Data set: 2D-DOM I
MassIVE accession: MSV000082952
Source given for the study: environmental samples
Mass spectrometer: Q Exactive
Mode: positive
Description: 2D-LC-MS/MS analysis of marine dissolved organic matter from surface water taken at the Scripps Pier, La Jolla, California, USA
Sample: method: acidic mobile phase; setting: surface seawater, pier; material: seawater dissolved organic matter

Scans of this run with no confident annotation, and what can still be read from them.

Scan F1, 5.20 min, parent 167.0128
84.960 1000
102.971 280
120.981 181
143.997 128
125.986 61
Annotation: Likely inorganic or metal-containing ion.

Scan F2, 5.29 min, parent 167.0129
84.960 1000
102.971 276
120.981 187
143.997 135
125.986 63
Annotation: Likely inorganic or metal-containing ion.

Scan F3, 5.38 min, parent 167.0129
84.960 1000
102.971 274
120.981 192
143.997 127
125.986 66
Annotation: Likely inorganic or metal-containing ion.

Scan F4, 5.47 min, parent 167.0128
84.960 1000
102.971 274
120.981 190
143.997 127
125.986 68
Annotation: Likely inorganic or metal-containing ion.

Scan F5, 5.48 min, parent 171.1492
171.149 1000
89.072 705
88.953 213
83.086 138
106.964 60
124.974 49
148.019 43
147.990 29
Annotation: C9H19N2O+; most likely C9H18N2O as [M+H]+. No structure assigned. A better scan would help confirm this.

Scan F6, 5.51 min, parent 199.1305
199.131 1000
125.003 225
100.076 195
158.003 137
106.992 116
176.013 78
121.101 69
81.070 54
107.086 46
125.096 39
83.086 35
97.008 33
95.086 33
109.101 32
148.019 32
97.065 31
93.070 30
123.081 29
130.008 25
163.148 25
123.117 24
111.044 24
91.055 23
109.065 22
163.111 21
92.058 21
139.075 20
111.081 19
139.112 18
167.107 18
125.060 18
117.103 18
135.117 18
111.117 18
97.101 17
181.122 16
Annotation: Ion formula probably C9H20NaO3+. Another ion of the same compound would help confirm this.

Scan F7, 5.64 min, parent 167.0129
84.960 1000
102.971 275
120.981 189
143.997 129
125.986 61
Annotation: Likely inorganic or metal-containing ion.

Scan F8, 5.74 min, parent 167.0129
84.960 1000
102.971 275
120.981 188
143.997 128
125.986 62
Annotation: Likely inorganic or metal-containing ion.

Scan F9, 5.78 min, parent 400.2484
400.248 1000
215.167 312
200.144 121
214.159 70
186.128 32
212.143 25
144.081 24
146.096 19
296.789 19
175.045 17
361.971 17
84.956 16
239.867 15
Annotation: Main product ions: 214.159 C15H20N+, 212.143 C15H18N+, 200.144 C14H18N+, 186.128 C13H16N+, 146.096 C10H12N+, 144.081 C10H10N+. Ion formula probably C24H34NO4+.

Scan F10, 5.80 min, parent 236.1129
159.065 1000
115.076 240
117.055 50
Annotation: Peaks explained: 159.065 C7H11O4+, 117.055 C5H9O3+, 115.076 C6H11O2+. Tentatively triacetin, CC(=O)OCC(COC(C)=O)OC(C)=O (C9H14O6, [M+NH4]+).
Possible structures for C9H14O6 [M+NH4]+ (probability): 0.61 triacetin, CC(=O)OCC(COC(C)=O)OC(C)=O | 0.39 something else

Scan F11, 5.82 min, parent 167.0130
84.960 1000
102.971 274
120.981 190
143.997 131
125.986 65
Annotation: Likely inorganic or metal-containing ion.

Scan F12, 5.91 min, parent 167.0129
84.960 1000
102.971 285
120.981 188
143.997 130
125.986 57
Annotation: Likely inorganic or metal-containing ion.

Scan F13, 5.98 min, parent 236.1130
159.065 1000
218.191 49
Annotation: Tentatively triacetin, CC(=O)OCC(COC(C)=O)OC(C)=O (C9H14O6, [M+NH4]+).
Possible structures for C9H14O6 [M+NH4]+ (probability): 0.61 triacetin, CC(=O)OCC(COC(C)=O)OC(C)=O | 0.39 something else

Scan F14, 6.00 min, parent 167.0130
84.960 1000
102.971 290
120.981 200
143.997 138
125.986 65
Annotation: Likely inorganic or metal-containing ion.

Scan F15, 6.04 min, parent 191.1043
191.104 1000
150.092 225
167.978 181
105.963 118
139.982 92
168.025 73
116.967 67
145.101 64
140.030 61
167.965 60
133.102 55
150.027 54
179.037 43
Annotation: Ion formula probably C10H16NaO2+. A better scan would help confirm this.
